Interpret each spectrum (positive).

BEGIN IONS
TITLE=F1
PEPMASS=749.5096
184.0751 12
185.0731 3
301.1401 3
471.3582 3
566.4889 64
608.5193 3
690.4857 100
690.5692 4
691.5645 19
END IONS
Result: Tentatively the lipid PS 32:2 (C38H70NO10P, [M+NH4]+). Confidence 0.63. Elutes at 325 s.
Peak formulas, by exact mass: 184.0751: C12H10NO+ | 566.4889: C31H69NO5P+

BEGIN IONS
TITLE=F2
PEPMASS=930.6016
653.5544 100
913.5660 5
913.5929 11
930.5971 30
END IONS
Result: Tentative composition C49H87NO13P+. What was isolated is the M+2 isotope of that ion. Confidence 0.65. Elutes at 361 s.

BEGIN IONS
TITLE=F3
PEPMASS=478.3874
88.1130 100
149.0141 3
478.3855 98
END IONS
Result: Tentative composition C29H52NO4+. This scan alone may not settle the call. Elutes at 448 s.

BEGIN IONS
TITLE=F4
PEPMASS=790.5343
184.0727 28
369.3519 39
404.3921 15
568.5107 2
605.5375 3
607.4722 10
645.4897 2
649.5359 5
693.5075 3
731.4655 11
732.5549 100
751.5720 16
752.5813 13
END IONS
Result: Tentative composition C43H78NNaO8P+. This scan alone may not settle the call. Elutes at 360 s.

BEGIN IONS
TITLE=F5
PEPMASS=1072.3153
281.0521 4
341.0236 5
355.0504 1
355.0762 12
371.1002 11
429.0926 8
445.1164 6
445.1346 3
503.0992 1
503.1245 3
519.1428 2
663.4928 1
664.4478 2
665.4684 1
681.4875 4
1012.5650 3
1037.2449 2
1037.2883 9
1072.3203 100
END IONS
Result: Reads as siloxane background ion. Confidence 0.95. Elutes at 460 s.

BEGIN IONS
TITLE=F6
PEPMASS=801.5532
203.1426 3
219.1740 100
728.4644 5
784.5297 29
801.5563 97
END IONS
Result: Tentatively Irganox 3114, CC(C)(C)c1cc(Cn2c(=O)n(Cc3cc(C(C)(C)C)c(O)c(C(C)(C)C)c3)c(=O)n(Cc3cc(C(C)(C)C)c(O)c(C(C)(C)C)c3)c2=O)cc(C(C)(C)C)c1O (C48H69N3O6, [M+NH4]+). Likely class: Benzene and substituted derivatives. Confidence 0.66. Elutes at 342 s.
Structure candidates for C48H69N3O6 [M+NH4]+, most likely first: Irganox 3114, CC(C)(C)c1cc(Cn2c(=O)n(Cc3cc(C(C)(C)C)c(O)c(C(C)(C)C)c3)c(=O)n(Cc3cc(C(C)(C)C)c(O)c(C(C)(C)C)c3)c2=O)cc(C(C)(C)C)c1O 0.66 | something else 0.34
Peak formulas, by exact mass: 219.1740: C15H23O+ | 728.4644: C44H62N3O6+ loss of C4H11N | 784.5297: C48H70N3O6+ loss of NH3 | 801.5563: C48H73N4O6+ precursor

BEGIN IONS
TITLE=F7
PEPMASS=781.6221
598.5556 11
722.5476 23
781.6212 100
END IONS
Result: C43H87N2NaO6P+; most likely C43H87N2O6P as [M+Na]+. No structure assigned. Confidence 0.95. Elutes at 431 s.
Peak formulas, by exact mass: 722.5476: C40H78NNaO6P+ loss of C3H9N | 781.6212: C43H87N2NaO6P+ precursor

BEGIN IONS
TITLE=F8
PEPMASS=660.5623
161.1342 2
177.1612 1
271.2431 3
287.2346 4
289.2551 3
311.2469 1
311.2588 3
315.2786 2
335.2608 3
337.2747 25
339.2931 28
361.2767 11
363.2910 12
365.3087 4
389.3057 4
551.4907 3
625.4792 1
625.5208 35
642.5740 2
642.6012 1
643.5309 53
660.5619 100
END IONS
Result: Mass differences fit NH3 to 643.5309, H2O + NH3 to 625.5208. Formula: undetermined. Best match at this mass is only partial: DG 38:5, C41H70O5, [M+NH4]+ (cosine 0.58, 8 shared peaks). Elutes at 449 s.

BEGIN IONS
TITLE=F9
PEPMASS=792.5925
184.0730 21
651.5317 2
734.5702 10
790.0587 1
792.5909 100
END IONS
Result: C46H83NO7P+; most likely C46H82NO7P as [M+H]+. No structure assigned. Confidence 0.84. Elutes at 393 s.
Peak formulas, by exact mass: 184.0730: C5H15NO4P+ | 792.5909: C46H83NO7P+ precursor

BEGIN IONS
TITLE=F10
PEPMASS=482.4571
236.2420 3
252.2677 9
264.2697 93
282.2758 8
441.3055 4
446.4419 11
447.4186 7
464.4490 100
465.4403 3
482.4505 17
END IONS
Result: The ion is C30H60NO3+. This scan alone may not settle the call. Elutes at 328 s.

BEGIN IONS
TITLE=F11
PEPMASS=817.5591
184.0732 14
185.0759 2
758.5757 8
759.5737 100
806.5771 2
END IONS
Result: Tentative composition C45H80NNaO8P+. What was isolated is the M+1 isotope of that ion. Elutes at 370 s.

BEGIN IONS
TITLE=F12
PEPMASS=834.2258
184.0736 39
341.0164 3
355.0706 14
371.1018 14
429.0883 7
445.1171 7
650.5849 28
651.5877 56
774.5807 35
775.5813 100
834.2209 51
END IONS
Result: Reads as siloxane background ion. This scan alone may not settle the call. Confidence 0.93. Elutes at 437 s.

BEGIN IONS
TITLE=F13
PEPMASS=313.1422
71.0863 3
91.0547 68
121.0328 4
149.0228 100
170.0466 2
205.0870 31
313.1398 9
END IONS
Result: [M+H]+ of C19H20O4; probably Benzyl butyl phthalate, CCCCOC(=O)c1ccccc1C(=O)OCc1ccccc1 or a near isomer. Likely class: Benzene and substituted derivatives. Confidence 0.81. Elutes at 455 s.
Structure candidates for C19H20O4 [M+H]+, most likely first: Benzyl butyl phthalate, CCCCOC(=O)c1ccccc1C(=O)OCc1ccccc1 0.45 | something else 0.55
Peak formulas, by exact mass: 91.0547: C7H7+ | 149.0228: C8H5O3+ | 313.1398: C19H21O4+ precursor

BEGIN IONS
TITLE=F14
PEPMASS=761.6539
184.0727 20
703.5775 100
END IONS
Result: Likely the lipid SM 38:0;O2 (C43H89N2O6P, [M+H]+). Confidence 0.74. Elutes at 350 s.
Peak formulas, by exact mass: 184.0727: C5H15NO4P+ | 703.5775: C39H80N2O6P+ loss of C4H10

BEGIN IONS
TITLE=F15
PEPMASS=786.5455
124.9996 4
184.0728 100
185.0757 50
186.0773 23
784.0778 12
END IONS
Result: Tentative composition C42H78N2O9P+. What was isolated is the M+1 isotope of that ion. Confidence 0.55. Elutes at 390 s.

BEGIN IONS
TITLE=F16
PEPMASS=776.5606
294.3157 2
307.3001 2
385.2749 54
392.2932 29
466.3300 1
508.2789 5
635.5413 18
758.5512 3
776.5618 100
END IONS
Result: Tentatively the lipid PE O-40:7 (C45H78NO7P, [M+H]+). Confidence 0.51. Elutes at 430 s.
Peak formulas, by exact mass: 307.3001: C21H39O+ | 385.2749: C25H37O3+ | 508.2789: C27H43NO6P+ | 635.5413: C43H71O3+ | 758.5512: C45H77NO6P+ loss of H2O | 776.5618: C45H79NO7P+ precursor

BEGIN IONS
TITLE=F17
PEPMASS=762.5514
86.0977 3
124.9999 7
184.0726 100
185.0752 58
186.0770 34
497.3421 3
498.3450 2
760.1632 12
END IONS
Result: Tentative composition C44H77NO7P+. Confidence 0.78. Elutes at 400 s.
Peak formulas, by exact mass: 124.9999: C2H6O4P+ | 184.0726: C5H15NO4P+ | 186.0770: C8H12NO4+

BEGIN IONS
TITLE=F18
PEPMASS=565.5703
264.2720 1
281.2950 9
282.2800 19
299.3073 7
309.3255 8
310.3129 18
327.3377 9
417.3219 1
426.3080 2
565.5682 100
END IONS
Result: [M+H]+ of C36H72N2O2; probably N-[2-(hexadecanoylamino)ethyl]octadecanamide, CCCCCCCCCCCCCCCCCC(=O)NCCNC(=O)CCCCCCCCCCCCCCC or a near isomer. Confidence 0.73. Elutes at 461 s.
Structure candidates for C36H72N2O2 [M+H]+, most likely first: N-[2-(hexadecanoylamino)ethyl]octadecanamide, CCCCCCCCCCCCCCCCCC(=O)NCCNC(=O)CCCCCCCCCCCCCCC 0.73 | something else 0.27
Peak formulas, by exact mass: 281.2950: C18H37N2+ | 282.2800: C18H36NO+ | 309.3255: C20H41N2+ | 327.3377: C20H43N2O+ | 565.5682: C36H73N2O2+ precursor

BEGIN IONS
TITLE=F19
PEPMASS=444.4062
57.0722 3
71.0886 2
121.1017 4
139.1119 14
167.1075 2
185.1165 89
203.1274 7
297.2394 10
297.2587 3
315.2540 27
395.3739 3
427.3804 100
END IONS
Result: C26H54NO4+; most likely C26H50O4 as [M+NH4]+. No structure assigned. Confidence 1.00. Elutes at 328 s.
Structure candidates for C26H50O4 [M+NH4]+, most likely first: Dioctyl sebacate, CCCCCCCCOC(=O)CCCCCCCCC(=O)OCCCCCCCC 0.30 | bis (2ethylhexyl) sebacate, CCCCC(CC)COC(=O)CCCCCCCCC(=O)OCC(CC)CCCC 0.09 | bis(6-methylheptyl) decanedioate, CC(C)CCCCCOC(=O)CCCCCCCCC(=O)OCCCCCC(C)C 0.07 | something else 0.54
Peak formulas, by exact mass: 121.1017: C9H13+ | 139.1119: C9H15O+ | 185.1165: C10H17O3+ | 203.1274: C10H19O4+ | 315.2540: C18H35O4+

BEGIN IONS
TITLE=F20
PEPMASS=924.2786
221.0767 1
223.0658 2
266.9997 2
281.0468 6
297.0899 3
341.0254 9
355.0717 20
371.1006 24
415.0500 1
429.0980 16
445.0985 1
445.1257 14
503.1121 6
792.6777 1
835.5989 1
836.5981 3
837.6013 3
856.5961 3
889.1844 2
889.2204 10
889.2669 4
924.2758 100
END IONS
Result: Reads as siloxane background ion. Confidence 0.95. Elutes at 404 s.

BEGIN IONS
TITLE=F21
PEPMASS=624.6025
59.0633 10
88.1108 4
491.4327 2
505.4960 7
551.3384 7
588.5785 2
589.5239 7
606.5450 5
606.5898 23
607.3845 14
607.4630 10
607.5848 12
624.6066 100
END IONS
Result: Mass differences fit H2O to 606.5898, 2 H2O to 588.5785. Formula: undetermined. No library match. Elutes at 448 s.

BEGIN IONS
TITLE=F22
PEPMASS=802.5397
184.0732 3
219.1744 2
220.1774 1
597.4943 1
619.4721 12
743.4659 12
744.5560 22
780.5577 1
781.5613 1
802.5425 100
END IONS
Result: Tentative composition C46H77NO8P+. Confidence 0.62. Elutes at 353 s.
Peak formulas, by exact mass: 184.0732: C5H15NO4P+ | 219.1744: C15H23O+ | 743.4659: C43H68O8P+ loss of C3H9N | 802.5425: C46H77NO8P+ precursor

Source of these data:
Sample origin: Homo sapiens
Study design: Plasma from bariatric weight loss clinic patients with different glycemic status (normoglycemic, pre-diabetic, diabetic) and with or without neuropathy was profiled by untargeted metabolomics. The design allows comparing glycemic groups and neuropathy status.
This injection: clinical group: diabetic; method: reversed-phase LC-MS positive mode QTOF; material: plasma; neuropathy: present
Project: Metabolomics Workbench ST000743 - GNPS - Metabolomics of bariatric weight loss
MassIVE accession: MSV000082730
